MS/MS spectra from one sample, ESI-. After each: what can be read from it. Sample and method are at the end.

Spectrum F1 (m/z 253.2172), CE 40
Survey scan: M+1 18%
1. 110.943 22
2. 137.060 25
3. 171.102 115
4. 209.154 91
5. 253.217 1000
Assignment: Composition C16H29O2-; not identified further. A better scan would help confirm this. Eluted at 27 s.

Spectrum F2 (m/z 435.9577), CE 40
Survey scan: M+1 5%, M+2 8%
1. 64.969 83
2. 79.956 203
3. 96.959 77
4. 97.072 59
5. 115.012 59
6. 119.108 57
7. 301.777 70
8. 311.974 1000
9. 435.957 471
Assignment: Likely inorganic or metal-containing ion. Eluted at 29 s.

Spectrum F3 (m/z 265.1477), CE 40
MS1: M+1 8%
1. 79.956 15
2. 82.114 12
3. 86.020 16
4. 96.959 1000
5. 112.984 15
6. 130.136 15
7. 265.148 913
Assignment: Composition C12H25O4S-; not identified further. A better scan would help confirm this. Eluted at 24 s.

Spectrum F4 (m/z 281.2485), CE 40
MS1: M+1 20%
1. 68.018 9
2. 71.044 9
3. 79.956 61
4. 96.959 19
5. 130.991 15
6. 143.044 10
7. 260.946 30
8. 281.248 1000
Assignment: Best ion formula, uncertain: C18H33O2-. A better scan would help confirm this. Eluted at 26 s.

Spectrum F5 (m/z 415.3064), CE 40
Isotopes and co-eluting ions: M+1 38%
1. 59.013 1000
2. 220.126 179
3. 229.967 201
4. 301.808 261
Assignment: Best ion formula, uncertain: C23H43O6-. A better scan would help confirm this. Eluted at 26 s.

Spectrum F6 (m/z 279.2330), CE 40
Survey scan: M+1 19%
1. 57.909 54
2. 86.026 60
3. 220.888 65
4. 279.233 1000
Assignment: Best ion formula, uncertain: C18H31O2-. Eluted at 29 s.

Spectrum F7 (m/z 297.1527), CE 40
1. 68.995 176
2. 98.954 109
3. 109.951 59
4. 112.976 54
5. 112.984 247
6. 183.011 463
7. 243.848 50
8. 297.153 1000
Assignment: Best ion formula, uncertain: C16H25O3S-. A better scan would help confirm this. Eluted at 25 s.

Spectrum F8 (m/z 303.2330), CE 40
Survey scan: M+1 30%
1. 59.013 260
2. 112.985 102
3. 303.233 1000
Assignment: Composition C20H31O2-; not identified further. A better scan would help confirm this. Eluted at 28 s.

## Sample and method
Species: Homo sapiens; Rickettsia parkeri
Acquired on: Thermo Q Exactive HF hybrid Orbitrap
Strain: A549
Time: 4 days
Material: A549 cells
Treatment: Rickettsia parkeri infection
Project: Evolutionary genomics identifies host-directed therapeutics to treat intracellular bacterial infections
